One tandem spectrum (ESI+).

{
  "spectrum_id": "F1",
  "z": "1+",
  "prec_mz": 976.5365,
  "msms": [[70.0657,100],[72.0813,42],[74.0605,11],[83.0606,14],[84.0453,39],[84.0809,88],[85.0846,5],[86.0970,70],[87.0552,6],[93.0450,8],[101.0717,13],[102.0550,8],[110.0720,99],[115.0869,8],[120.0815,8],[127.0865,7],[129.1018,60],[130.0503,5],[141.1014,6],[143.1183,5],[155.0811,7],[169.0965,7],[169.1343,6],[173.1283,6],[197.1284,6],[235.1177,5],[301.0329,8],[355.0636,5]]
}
Fragments with one fitting formula: 169.1343 C9H17N2O+, 130.0503 C5H8NO3+, 115.0869 C5H11N2O+, 102.0550 C4H8NO2+, 101.0717 C4H9N2O+, 93.0450 C5H5N2+, 87.0552 C3H7N2O+, 86.0970 C5H12N+, 84.0809 C5H10N+, 83.0606 C4H7N2+, 74.0605 C3H8NO+, 72.0813 C4H10N+, 70.0657 C4H8N+.

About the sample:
Species named by the depositors: Rattus norvegicus
MS platform: Thermo Q Exactive HF-X Orbitrap
Method: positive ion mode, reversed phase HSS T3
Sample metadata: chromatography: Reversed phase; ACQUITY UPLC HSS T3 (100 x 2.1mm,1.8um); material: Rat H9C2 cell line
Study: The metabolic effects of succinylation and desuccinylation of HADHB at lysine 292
